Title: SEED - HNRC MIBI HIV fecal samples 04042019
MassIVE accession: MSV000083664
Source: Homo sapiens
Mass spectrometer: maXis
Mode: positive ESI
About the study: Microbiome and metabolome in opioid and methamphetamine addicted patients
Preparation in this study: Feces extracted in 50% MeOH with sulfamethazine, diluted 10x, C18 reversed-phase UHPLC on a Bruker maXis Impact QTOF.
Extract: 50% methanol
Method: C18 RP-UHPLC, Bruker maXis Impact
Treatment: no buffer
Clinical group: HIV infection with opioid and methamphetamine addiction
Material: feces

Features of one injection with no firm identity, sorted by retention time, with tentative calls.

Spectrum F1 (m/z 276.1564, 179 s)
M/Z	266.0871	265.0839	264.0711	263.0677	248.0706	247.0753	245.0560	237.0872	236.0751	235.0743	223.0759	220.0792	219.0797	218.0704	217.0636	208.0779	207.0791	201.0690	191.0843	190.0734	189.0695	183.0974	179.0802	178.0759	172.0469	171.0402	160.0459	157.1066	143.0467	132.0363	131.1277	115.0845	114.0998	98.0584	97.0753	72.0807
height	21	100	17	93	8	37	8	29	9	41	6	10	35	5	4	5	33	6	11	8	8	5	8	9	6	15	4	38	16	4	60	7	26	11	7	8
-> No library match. No formula scored well. Low-mass fragments fit 131.1277 C5H15N4+, 115.0845 C5H11N2O+, 97.0753 C5H9N2+, 72.0807 C4H10N+.

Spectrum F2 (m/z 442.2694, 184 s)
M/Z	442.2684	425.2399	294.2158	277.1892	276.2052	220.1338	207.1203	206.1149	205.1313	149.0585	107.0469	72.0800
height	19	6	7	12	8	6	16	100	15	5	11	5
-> C25H36N3O4+; most likely C25H35N3O4 as [M+H]+. No structure assigned. Likely class: Phenols. (p = 0.87).
Possible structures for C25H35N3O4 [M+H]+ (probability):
- NCCCCN(CCCNC(=O)CCc1ccc(O)cc1)C(=O)CCc1ccc(O)cc1 (in silico) (11%)
- O=C(CCc1ccc(O)cc1)NCCCCNCCCNC(=O)CCc1ccc(O)cc1 (in silico) (5%)
- none of these (84%)
Assigned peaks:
- 72.0800: C4H10N+
- 149.0585: C9H9O2+
- 205.1313: C12H17N2O+
- 206.1149: C12H16NO2+
- 277.1892: C16H25N2O2+
- 425.2399: C25H33N2O4+ (loss of NH3)
- 442.2684: C25H36N3O4+ precursor

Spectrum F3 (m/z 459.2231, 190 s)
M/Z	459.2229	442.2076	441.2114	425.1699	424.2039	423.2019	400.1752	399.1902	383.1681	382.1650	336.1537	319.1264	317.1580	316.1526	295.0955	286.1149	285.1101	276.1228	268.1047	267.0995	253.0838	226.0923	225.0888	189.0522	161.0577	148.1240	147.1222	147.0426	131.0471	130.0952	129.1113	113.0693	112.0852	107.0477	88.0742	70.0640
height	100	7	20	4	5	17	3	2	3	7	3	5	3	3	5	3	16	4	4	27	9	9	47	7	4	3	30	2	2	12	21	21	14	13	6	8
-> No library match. No formula scored well. Losses from the precursor: H2O to 441.2114. Low-mass fragments fit 147.1222 C5H15N4O+, 130.0952 C5H12N3O+, 129.1113 C5H13N4+, 113.0693 C5H9N2O+, 112.0852 C5H10N3+, 88.0742 C4H10NO+, 70.0640 C4H8N+. Commonly read as 70.0640 (proline immonium), though other structures fit.

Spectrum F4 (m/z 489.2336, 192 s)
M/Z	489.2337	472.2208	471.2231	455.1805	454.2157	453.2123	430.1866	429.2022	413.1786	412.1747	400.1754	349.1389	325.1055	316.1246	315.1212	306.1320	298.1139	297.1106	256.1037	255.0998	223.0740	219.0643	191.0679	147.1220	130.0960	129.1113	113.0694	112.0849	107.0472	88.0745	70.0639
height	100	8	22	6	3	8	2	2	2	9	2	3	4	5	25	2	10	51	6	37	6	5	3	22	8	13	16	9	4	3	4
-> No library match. No formula scored well. Low-mass fragments fit 147.1220 C5H15N4O+, 129.1113 C5H13N4+, 113.0694 C5H9N2O+, 88.0745 C4H10NO+, 70.0639 C4H8N+.

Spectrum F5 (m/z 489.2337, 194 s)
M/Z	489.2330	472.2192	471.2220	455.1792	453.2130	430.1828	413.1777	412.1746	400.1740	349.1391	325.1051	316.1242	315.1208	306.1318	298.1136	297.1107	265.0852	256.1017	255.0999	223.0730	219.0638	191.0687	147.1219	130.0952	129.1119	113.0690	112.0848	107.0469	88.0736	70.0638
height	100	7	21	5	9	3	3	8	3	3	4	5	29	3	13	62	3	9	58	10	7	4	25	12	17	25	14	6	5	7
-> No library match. No formula scored well. Losses from the precursor: H2O to 471.2220. Low-mass fragments fit 147.1219 C5H15N4O+, 130.0952 C5H12N3O+, 113.0690 C5H9N2O+, 70.0638 C4H8N+.

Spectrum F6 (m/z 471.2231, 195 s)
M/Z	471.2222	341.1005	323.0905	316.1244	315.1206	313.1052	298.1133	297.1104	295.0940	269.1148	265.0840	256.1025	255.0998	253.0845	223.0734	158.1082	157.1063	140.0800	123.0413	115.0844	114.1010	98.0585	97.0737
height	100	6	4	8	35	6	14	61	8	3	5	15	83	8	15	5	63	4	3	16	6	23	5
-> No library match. Ranked ion formulas (unconfirmed): C24H31N4O6+ (score 0.21, explains 97%). Low-mass fragments fit 157.1063 C6H13N4O+, 115.0844 C5H11N2O+.

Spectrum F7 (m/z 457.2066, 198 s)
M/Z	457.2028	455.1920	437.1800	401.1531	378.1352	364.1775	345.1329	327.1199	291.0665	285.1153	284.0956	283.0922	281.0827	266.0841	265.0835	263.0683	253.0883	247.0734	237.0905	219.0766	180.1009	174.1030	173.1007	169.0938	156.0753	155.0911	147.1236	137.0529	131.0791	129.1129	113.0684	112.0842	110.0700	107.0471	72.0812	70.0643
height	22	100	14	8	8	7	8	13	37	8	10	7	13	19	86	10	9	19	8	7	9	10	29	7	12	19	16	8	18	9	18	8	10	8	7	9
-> Best ion formula, uncertain: C23H29N4O6+. The call may need more than this one scan. (p = 0.61).
Assigned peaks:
- 70.0643: C4H8N+
- 107.0471: C7H7O+
- 110.0700: C5H8N3+
- 129.1129: C5H13N4+
- 131.0791: C5H11N2O2+
- 155.0911: C6H11N4O+
- 156.0753: C6H10N3O2+
- 173.1007: C6H13N4O2+
- 180.1009: C10H14NO2+
- 247.0734: C17H11O2+
- 263.0683: C17H11O3+
- 265.0835: C17H13O3+
- 283.0922: C17H15O4+
- 285.1153: C11H17N4O5+
- 457.2028: C23H29N4O6+ precursor

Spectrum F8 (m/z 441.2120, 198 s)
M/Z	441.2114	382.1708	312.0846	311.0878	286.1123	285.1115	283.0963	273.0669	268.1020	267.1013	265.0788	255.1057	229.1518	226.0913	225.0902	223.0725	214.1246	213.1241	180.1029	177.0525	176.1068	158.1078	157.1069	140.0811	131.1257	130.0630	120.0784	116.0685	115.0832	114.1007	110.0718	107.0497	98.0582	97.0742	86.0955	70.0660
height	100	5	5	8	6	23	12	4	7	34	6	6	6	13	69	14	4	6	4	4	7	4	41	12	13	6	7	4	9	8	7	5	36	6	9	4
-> C23H29N4O5+; most likely C23H28N4O5 as [M+H]+. No structure assigned. This scan alone may not settle the call. (p = 0.71).
Assigned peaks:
- 86.0955: C5H12N+
- 97.0742: C5H9N2+
- 98.0582: C5H8NO+
- 114.1007: C5H12N3+
- 116.0685: C5H10NO2+
- 120.0784: C8H10N+
- 130.0630: C9H8N+
- 140.0811: C6H10N3O+
- 157.1069: C6H13N4O+
- 177.0525: C10H9O3+
- 213.1241: C15H17O+
- 223.0725: C15H11O2+
- 229.1518: C11H21N2O3+
- 255.1057: C10H15N4O4+
- 265.0788: C12H13N2O5+
- 267.1013: C20H13N+•
- 283.0963: C20H13NO+•
- 285.1115: C20H15NO+•
- 311.0878: C18H15O5+
- 312.0846: C17H14NO5+
- 382.1708: C21H24N3O4+ (loss of C2H5NO)
- 441.2114: C23H29N4O5+ precursor

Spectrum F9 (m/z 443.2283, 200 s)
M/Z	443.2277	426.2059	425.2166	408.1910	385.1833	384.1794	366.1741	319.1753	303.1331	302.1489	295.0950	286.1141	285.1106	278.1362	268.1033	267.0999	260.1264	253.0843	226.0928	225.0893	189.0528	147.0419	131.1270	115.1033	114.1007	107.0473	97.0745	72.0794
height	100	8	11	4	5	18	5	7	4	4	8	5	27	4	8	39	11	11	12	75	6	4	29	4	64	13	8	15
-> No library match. Ranked ion formulas (unconfirmed): C23H31N4O5+ (score 0.12, explains 87%). Losses from the precursor: H2O to 425.2166. Low-mass fragments fit 131.1270 C5H15N4+, 114.1007 C5H12N3+, 97.0745 C5H9N2+, 72.0794 C4H10N+.

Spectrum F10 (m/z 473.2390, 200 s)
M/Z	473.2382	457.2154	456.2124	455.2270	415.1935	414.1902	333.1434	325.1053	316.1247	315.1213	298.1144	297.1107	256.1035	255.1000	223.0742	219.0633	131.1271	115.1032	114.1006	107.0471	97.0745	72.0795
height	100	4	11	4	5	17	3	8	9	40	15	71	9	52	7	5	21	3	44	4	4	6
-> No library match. Ranked ion formulas (unconfirmed): C21H37N4O6S+ (score 0.14, explains 93%). Low-mass fragments fit 131.1271 C5H15N4+, 114.1006 C5H12N3+, 97.0745 C5H9N2+, 72.0795 C4H10N+.

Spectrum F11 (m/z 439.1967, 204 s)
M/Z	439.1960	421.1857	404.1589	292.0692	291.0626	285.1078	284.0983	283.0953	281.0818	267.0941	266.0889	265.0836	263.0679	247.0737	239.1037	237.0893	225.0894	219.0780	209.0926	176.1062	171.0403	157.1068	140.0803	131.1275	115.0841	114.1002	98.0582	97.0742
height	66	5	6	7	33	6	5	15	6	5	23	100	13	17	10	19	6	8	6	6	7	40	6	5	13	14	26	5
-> [M+H]+ of C23H26N4O5; a weak lead is NC(N)=NCCCCNC(=O)C1c2cc(C=CC(=O)O)ccc2OC1c1ccc(O)cc1 or something close to it. (p = 0.51).
Possible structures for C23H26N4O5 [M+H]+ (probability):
- NC(N)=NCCCCNC(=O)C1c2cc(C=CC(=O)O)ccc2OC1c1ccc(O)cc1 (38%)
- NC(N)=NCCCCNC(=O)C=Cc1ccc2c(c1)C(C(=O)O)C(c1ccc(O)cc1)O2 (7%)
- N=C(N)NCCCCNC(=O)C1C(=Cc2ccc(O)cc2)C(=O)OC1c1ccc(O)cc1 (in silico) (3%)
- none of these (52%)
Assigned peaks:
- 97.0742: C5H9N2+
- 98.0582: C5H8NO+
- 114.1002: C5H12N3+
- 131.1275: C5H15N4+
- 140.0803: C6H10N3O+
- 157.1068: C6H13N4O+
- 219.0780: C16H11O+
- 225.0894: C15H13O2+
- 237.0893: C16H13O2+
- 239.1037: C16H15O2+
- 247.0737: C17H11O2+
- 263.0679: C17H11O3+
- 265.0836: C17H13O3+
- 283.0953: C20H13NO+•
- 291.0626: C18H11O4+
- 292.0692: C16H10N3O3+
- 439.1960: C23H27N4O5+ precursor

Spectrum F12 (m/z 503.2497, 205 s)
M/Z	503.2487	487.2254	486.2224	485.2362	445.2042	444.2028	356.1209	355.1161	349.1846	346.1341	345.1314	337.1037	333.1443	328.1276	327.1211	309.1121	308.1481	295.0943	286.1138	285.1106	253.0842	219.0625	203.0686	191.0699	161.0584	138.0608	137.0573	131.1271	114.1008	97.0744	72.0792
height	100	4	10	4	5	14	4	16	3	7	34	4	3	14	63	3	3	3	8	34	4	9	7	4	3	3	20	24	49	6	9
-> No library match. Ranked ion formulas (unconfirmed): C25H35N4O7+ (score 0.26, explains 91%); C22H39N4O7S+ (score 0.21, explains 94%); C26H31N8O3+ (score 0.09, explains 92%). Low-mass fragments fit 131.1271 C5H15N4+, 114.1008 C5H12N3+, 97.0744 C5H9N2+, 72.0792 C4H10N+.

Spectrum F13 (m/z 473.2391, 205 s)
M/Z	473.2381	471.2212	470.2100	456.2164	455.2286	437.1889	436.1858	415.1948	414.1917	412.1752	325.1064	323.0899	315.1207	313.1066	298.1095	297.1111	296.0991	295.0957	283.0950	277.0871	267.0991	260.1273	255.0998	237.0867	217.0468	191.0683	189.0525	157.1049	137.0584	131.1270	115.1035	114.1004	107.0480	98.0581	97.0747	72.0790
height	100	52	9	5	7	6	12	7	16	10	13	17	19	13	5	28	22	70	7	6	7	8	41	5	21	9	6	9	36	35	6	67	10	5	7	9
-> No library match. Ranked ion formulas (unconfirmed): C21H37N4O6S+ (score 0.18, explains 86%); C24H33N4O6+ (score 0.14, explains 81%). Low-mass fragments fit 131.1270 C5H15N4+, 114.1004 C5H12N3+, 97.0747 C5H9N2+, 72.0790 C4H10N+.

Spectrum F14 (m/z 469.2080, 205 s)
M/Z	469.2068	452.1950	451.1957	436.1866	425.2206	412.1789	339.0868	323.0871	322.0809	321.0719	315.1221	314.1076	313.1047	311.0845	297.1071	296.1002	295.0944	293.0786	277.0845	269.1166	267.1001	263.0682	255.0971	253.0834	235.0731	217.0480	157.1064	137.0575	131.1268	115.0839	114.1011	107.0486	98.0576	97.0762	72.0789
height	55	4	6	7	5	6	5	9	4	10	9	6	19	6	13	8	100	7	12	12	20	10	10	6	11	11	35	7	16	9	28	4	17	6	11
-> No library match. No formula scored well. Low-mass fragments fit 131.1268 C5H15N4+, 72.0789 C4H10N+.

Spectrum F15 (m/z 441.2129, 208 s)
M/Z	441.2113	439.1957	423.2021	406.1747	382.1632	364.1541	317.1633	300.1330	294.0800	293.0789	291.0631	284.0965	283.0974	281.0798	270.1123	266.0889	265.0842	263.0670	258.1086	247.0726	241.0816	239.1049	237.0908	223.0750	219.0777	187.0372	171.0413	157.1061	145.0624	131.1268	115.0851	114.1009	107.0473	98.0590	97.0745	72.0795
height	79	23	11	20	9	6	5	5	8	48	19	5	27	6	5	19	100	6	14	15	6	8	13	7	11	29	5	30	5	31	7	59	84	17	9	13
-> C26H26N5O2+; most likely C26H25N5O2 as [M+H]+. No structure assigned. The selected precursor is its M+1 isotope peak. (p = 0.73)

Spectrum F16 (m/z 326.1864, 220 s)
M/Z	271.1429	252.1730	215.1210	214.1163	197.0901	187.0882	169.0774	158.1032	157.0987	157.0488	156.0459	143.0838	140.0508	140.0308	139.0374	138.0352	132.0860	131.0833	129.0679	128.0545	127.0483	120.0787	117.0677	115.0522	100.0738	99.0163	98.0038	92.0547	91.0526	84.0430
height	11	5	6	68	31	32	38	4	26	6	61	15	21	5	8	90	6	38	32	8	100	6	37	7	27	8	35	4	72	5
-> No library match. No formula scored well. Low-mass fragments fit 157.0987 C12H13+, 143.0838 C11H11+, 131.0833 C10H11+, 129.0679 C10H9+, 127.0483 C5H7N2O2+, 120.0787 C8H10N+, 115.0522 C9H7+, 91.0526 C7H7+. Commonly read as 91.0526 (benzyl or tropylium), though other structures fit.
